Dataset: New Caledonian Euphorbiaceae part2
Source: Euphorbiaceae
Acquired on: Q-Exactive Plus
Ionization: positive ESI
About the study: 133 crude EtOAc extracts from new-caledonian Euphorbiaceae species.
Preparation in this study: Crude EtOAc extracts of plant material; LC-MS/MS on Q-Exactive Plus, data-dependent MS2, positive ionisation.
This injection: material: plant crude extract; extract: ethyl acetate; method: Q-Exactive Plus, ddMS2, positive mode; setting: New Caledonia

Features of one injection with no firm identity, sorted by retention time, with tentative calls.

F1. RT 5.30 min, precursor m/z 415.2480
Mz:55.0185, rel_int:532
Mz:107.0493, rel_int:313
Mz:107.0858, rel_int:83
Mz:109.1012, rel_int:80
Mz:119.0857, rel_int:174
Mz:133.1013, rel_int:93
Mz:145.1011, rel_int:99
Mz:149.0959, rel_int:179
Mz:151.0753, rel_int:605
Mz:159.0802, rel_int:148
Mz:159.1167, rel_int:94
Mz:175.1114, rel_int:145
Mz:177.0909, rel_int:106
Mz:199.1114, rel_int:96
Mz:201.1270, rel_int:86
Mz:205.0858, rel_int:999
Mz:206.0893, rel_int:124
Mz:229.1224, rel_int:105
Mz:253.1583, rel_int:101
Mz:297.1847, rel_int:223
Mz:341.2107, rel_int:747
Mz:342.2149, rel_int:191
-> By mass alone: 159.1167 C12H15+, 159.0802 C11H11O+, 149.0959 C10H13O+, 145.1011 C11H13+, 133.1013 C10H13+, 119.0857 C9H11+, 109.1012 C8H13+, 107.0858 C8H11+, 107.0493 C7H7O+. No formula scored well. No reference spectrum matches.

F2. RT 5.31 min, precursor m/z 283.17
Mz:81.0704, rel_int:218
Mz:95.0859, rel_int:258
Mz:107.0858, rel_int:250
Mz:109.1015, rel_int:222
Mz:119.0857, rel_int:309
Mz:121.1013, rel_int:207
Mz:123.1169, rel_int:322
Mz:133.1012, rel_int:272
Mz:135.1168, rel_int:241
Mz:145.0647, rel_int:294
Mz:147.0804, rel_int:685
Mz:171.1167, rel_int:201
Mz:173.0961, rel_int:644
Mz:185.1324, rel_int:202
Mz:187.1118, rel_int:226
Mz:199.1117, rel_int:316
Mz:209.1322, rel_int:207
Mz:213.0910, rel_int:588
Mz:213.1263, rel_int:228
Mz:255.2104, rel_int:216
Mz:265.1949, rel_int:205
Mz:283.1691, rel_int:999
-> By mass alone: 171.1167 C13H15+, 147.0804 C10H11O+, 145.0647 C10H9O+, 135.1168 C10H15+, 133.1012 C10H13+, 123.1169 C9H15+, 119.0857 C9H11+, 109.1015 C8H13+, 107.0858 C8H11+, 95.0859 C7H11+, 81.0704 C6H9+. No formula scored well. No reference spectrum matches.

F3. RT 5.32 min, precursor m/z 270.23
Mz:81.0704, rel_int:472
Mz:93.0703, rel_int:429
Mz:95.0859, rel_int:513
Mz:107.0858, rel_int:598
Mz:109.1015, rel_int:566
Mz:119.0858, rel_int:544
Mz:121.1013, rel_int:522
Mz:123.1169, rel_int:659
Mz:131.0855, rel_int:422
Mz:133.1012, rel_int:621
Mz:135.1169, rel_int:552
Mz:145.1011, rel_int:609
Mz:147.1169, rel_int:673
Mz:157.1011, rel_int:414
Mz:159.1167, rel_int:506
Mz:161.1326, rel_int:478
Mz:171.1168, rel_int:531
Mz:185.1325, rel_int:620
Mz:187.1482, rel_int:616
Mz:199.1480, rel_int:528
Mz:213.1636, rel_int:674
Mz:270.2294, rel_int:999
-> No formula scored well. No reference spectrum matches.

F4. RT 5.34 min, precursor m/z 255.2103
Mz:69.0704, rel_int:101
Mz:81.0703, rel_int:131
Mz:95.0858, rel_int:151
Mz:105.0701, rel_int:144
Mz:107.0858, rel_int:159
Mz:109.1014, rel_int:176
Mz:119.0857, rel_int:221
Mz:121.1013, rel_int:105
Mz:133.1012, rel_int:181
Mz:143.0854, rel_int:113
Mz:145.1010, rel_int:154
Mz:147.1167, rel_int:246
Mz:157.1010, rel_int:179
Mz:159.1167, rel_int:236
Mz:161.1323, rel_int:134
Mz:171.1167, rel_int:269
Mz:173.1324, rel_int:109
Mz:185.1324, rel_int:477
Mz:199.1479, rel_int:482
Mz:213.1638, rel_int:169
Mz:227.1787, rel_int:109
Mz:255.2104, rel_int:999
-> By mass alone: 173.1324 C13H17+, 171.1167 C13H15+, 161.1323 C12H17+, 159.1167 C12H15+, 157.1010 C12H13+, 147.1167 C11H15+, 145.1010 C11H13+, 143.0854 C11H11+, 133.1012 C10H13+, 119.0857 C9H11+, 109.1014 C8H13+, 107.0858 C8H11+, 105.0701 C8H9+, 95.0858 C7H11+, 81.0703 C6H9+, 69.0704 C5H9+. No formula scored well. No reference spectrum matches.

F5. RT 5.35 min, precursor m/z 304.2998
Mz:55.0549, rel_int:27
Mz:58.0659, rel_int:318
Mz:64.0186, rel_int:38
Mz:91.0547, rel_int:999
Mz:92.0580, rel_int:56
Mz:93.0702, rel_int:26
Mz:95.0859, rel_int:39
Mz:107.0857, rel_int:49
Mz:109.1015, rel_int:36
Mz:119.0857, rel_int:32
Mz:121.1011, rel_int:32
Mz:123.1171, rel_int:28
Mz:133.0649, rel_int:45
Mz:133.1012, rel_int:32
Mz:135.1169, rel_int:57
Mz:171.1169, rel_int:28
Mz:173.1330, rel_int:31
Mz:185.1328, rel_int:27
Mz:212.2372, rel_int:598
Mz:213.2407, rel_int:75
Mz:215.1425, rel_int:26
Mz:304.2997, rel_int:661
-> By mass alone: 135.1169 C10H15+, 91.0547 C7H7+. No formula scored well. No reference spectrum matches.

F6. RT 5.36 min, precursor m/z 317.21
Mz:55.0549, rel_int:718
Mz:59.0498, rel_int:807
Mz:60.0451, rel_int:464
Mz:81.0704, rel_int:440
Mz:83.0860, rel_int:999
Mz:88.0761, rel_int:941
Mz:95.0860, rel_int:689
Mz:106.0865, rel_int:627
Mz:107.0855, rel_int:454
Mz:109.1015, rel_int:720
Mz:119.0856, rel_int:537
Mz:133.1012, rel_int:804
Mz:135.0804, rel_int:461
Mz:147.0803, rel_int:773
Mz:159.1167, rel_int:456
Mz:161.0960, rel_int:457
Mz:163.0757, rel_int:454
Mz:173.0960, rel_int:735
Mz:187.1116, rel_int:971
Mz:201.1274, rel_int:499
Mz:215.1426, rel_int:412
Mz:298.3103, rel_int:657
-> By mass alone: 173.0960 C12H13O+, 161.0960 C11H13O+, 159.1167 C12H15+, 147.0803 C10H11O+, 135.0804 C9H11O+, 133.1012 C10H13+, 119.0856 C9H11+, 109.1015 C8H13+, 107.0855 C8H11+, 106.0865 C4H12NO2+, 95.0860 C7H11+, 88.0761 C4H10NO+, 83.0860 C6H11+, 81.0704 C6H9+. No formula scored well. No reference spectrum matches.

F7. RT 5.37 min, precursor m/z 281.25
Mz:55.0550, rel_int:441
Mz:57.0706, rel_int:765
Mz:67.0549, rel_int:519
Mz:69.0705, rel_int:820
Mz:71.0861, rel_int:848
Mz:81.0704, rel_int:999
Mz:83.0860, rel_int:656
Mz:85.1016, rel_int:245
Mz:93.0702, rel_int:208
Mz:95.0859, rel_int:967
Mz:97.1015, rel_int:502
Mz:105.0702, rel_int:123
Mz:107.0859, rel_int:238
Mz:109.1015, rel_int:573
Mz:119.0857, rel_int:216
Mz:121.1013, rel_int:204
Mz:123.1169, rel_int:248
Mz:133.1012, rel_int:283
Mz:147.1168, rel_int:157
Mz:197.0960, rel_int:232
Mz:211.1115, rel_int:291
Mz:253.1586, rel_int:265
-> By mass alone: 83.0860 C6H11+, 81.0704 C6H9+, 71.0861 C5H11+. No formula scored well. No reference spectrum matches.

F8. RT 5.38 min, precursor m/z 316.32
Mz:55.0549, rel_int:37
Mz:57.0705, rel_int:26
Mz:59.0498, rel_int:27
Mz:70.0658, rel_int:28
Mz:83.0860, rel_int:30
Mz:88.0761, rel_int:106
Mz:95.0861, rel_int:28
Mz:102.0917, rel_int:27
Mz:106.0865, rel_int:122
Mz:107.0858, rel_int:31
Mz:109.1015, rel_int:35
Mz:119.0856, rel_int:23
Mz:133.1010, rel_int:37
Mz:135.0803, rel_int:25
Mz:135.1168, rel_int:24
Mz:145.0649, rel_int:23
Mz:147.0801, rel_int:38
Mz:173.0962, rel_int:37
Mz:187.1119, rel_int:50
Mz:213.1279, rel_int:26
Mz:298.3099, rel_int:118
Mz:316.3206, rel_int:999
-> By mass alone: 109.1015 C8H13+, 107.0858 C8H11+, 106.0865 C4H12NO2+, 102.0917 C5H12NO+, 95.0861 C7H11+, 88.0761 C4H10NO+, 83.0860 C6H11+. No formula scored well. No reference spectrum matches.
